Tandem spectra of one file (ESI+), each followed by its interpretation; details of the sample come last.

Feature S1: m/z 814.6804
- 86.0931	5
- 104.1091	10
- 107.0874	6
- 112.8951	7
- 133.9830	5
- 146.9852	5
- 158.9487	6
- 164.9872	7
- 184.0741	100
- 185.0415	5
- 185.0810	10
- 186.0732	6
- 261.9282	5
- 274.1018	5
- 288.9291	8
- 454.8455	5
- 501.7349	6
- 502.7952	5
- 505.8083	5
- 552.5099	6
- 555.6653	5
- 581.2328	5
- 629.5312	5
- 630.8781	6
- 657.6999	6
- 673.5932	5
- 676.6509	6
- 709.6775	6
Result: Tentatively the lipid SM 42:2;O2 (C47H93N2O6P, [M+H]+). What was isolated is the M+1 isotope of that ion. Estimated probability 0.52. Retention time: 805 s.

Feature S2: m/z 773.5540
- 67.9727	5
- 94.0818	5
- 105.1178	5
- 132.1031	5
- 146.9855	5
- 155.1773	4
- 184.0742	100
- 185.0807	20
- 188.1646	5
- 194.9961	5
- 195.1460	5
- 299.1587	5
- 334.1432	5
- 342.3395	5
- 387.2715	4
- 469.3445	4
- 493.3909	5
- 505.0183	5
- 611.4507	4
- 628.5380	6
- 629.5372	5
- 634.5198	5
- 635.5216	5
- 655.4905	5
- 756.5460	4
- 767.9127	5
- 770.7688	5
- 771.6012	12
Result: Tentatively the lipid PC 34:3;O (C42H78NO9P, [M+H]+). What was isolated is the M+1 isotope of that ion. Estimated probability 0.60. Retention time: 628 s.

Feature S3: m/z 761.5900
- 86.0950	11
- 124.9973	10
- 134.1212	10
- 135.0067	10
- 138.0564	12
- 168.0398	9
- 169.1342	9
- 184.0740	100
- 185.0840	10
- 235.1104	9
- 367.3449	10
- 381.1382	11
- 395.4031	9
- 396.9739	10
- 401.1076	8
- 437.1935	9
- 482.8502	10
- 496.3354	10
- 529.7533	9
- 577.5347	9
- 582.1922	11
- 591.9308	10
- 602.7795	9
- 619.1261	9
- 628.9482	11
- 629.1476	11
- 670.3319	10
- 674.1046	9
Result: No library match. No confident formula. Small ions: 169.1342 C9H17N2O+, 86.0950 C5H12N+. Retention time: 351 s.

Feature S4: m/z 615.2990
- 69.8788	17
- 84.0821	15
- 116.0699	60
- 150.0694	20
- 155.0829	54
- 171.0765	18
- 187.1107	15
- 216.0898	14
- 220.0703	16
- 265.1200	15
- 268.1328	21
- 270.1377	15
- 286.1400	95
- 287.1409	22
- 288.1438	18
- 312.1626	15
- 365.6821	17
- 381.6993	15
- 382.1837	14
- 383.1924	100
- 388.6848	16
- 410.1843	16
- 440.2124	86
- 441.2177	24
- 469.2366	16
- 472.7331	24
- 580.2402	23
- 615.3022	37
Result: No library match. No confident formula. Neutral losses: C6H10O4 to 469.2366. Small ions: 116.0699 C5H10NO2+. Retention time: 177 s.

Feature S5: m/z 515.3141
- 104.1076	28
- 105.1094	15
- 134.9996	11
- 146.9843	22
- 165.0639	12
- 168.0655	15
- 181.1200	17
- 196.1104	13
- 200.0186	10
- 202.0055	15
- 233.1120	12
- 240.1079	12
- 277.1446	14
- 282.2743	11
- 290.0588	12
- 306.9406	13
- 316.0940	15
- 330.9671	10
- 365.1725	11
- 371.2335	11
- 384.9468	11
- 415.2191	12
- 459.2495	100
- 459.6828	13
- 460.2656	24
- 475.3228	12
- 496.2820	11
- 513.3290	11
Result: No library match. No confident formula. Neutral losses: C4H8 to 459.2495. Small ions: 104.1076 C5H14NO+. Commonly read as 104.1076 (choline), though other structures fit. Retention time: 407 s.

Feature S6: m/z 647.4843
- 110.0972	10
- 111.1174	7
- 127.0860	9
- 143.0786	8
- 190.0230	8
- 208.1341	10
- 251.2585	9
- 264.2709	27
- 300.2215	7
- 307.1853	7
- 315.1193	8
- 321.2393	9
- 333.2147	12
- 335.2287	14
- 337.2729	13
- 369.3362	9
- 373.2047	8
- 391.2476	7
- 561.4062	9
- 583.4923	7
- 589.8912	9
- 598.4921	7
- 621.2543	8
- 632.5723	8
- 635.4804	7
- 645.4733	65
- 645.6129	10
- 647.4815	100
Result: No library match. No confident formula. Small ions: 111.1174 C8H15+, 110.0972 C7H12N+. Retention time: 636 s.

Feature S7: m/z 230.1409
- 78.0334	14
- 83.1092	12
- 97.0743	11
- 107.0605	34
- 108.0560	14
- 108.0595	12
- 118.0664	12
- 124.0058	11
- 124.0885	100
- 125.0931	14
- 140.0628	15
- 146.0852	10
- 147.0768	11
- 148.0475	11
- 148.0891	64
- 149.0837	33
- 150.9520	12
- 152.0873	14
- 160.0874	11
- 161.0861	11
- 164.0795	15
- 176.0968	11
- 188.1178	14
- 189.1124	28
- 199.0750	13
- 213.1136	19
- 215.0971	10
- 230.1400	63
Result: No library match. No confident formula. Neutral losses: NH3 to 213.1136. Retention time: 795 s.

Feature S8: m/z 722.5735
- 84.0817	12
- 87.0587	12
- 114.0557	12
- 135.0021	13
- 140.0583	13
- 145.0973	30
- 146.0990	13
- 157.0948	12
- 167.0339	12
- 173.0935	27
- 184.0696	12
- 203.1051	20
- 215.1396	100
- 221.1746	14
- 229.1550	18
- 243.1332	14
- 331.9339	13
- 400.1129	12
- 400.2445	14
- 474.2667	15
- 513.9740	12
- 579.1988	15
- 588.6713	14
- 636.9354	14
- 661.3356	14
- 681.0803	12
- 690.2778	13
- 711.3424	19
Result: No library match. No confident formula. Small ions: 114.0557 C5H8NO2+, 84.0817 C5H10N+. Retention time: 251 s.

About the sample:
Species named by the depositors: Homo sapiens
Instrument: maXis
Preparation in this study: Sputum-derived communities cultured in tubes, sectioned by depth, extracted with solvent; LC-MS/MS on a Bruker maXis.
Run details: material: sputum culture section
Title: 3D WinCF Tubes
Repository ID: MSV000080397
